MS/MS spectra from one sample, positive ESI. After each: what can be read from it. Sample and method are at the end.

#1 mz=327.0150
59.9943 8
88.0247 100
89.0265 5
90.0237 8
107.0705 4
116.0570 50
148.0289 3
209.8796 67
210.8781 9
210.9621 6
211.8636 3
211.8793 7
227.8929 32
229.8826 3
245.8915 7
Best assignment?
Reads as inorganic or metal-containing ion. A better scan would help confirm this. Estimated probability 0.78. Retention time: 4.2 min.

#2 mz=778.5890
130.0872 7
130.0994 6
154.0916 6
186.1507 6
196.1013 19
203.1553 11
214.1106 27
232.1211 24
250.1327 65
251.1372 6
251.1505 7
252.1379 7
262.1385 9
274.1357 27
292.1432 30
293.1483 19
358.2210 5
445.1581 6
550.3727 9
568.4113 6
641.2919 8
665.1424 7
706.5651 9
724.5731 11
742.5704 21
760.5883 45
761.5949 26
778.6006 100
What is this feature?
Ion formula probably C45H80NO9+. A better scan would help confirm this. Retention time: 4.2 min.

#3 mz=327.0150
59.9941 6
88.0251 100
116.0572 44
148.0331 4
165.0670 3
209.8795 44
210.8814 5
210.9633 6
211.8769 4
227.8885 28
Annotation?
Reads as inorganic or metal-containing ion. A better scan would help confirm this. Estimated probability 0.78. Retention time: 4.2 min.

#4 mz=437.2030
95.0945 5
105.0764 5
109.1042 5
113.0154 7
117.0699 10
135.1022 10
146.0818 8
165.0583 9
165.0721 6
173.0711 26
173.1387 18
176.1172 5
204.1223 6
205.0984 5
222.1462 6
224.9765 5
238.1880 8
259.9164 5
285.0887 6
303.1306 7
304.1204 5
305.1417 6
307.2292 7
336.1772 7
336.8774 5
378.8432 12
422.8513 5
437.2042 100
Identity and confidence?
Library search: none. No formula scored well. Low-mass fragments fit 146.0818 C6H12NO3+, 135.1022 C6H15O3+. Retention time: 3.7 min.

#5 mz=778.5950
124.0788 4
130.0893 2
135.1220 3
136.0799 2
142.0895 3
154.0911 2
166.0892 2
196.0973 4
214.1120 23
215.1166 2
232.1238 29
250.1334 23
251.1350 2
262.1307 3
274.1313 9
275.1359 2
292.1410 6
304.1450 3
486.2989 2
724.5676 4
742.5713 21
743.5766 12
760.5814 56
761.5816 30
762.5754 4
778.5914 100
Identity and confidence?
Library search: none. No formula scored well. Precursor loses H2O to 760.5814, 2 H2O to 742.5713. Retention time: 4.1 min.

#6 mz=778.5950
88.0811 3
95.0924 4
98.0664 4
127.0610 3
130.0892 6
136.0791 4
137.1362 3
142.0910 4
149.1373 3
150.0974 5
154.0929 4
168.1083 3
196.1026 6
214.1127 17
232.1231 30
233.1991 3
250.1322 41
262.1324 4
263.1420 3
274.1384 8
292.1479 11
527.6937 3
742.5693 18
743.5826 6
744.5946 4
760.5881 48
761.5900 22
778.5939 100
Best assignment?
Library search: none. No formula scored well. Retention time: 4.1 min.

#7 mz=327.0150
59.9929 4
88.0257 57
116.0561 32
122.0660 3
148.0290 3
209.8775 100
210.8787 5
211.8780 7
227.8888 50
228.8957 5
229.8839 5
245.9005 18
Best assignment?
Reads as inorganic or metal-containing ion. A better scan would help confirm this. Estimated probability 0.78. Retention time: 4.3 min.

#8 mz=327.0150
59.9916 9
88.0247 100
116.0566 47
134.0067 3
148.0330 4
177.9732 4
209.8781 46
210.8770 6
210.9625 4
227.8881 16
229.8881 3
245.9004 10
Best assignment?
Reads as inorganic or metal-containing ion. A better scan would help confirm this. Estimated probability 0.78. Retention time: 4.2 min.

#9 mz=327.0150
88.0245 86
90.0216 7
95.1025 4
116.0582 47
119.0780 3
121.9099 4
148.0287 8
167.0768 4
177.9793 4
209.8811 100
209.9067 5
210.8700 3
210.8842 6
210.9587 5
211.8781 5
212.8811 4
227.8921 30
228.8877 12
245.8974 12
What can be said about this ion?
Reads as inorganic or metal-containing ion. A better scan would help confirm this. Estimated probability 0.78. Retention time: 4.2 min.

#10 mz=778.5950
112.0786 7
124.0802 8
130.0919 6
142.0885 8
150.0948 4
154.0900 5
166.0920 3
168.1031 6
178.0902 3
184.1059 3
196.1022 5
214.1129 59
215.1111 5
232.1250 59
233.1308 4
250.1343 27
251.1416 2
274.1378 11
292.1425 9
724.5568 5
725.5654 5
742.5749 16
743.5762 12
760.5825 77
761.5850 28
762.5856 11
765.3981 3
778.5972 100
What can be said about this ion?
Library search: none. No formula scored well. Precursor loses H2O to 760.5825, 2 H2O to 742.5749. Retention time: 4.0 min.

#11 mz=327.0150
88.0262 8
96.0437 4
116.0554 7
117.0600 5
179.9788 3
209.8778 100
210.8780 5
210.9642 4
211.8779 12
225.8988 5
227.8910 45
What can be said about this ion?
Reads as inorganic or metal-containing ion. Estimated probability 0.80. Retention time: 4.3 min.

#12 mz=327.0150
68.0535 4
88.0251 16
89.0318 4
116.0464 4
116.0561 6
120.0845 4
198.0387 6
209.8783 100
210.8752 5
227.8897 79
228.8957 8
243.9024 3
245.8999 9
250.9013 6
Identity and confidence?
Reads as inorganic or metal-containing ion. Estimated probability 0.80. Retention time: 4.3 min.

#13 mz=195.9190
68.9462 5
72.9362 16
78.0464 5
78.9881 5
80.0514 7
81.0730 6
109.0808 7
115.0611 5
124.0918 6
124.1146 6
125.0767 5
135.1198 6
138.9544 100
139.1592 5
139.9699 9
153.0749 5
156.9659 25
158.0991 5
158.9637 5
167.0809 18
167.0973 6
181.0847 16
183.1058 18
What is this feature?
Reads as inorganic or metal-containing ion. A better scan would help confirm this. Estimated probability 0.78. Retention time: 4.0 min.

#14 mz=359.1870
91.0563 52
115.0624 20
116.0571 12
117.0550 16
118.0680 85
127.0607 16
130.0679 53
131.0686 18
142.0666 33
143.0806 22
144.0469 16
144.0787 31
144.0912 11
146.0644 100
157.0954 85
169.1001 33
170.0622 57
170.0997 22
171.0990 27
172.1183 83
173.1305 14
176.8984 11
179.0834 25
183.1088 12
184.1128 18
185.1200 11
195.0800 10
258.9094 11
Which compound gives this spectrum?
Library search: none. No formula scored well. Low-mass fragments fit 142.0666 C10H8N+, 117.0550 C5H9O3+. Retention time: 4.4 min.

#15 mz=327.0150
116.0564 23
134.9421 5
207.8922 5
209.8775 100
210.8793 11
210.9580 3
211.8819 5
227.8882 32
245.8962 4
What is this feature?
Reads as inorganic or metal-containing ion. Estimated probability 0.80. Retention time: 4.3 min.

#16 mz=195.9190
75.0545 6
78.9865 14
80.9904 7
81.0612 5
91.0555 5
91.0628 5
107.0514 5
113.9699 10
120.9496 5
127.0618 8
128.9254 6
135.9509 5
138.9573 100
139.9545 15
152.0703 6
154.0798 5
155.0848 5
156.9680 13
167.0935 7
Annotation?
Reads as inorganic or metal-containing ion. Estimated probability 0.80. Retention time: 3.7 min.

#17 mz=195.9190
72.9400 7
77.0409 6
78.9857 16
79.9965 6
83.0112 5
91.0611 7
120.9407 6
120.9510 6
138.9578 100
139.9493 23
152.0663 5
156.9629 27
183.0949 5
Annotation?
Reads as inorganic or metal-containing ion. Estimated probability 0.80. Retention time: 4.1 min.

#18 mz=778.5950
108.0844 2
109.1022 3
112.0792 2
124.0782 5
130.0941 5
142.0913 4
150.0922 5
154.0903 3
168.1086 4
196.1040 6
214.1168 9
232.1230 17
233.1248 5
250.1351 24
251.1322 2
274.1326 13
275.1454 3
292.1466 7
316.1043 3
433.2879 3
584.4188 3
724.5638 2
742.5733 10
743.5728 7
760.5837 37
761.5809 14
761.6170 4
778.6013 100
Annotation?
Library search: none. No formula scored well. Precursor loses H2O to 760.5837, 2 H2O to 742.5733. Low-mass fragments fit 109.1022 C8H13+. Retention time: 4.1 min.

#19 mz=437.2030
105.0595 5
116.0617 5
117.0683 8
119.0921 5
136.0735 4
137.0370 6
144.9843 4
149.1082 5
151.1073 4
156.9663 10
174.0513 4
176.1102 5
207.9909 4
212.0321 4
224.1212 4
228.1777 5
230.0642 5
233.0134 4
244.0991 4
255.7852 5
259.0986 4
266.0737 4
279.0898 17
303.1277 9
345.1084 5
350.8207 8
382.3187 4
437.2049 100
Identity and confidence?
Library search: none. No formula scored well. Low-mass fragments fit 149.1082 C9H13N2+. Retention time: 3.6 min.

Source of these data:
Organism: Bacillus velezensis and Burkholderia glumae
MS platform: Xevo G2 Q-Tof
Preparation in this study: Extracts from agar cultures analysed by LC-MS on a Xevo G2 Q-Tof, centroid data; three injections per sample.
Setting: interaction zone
Treatment: co-culture with B. glumae
Project: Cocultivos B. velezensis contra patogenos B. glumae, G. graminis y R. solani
Tags: coculture
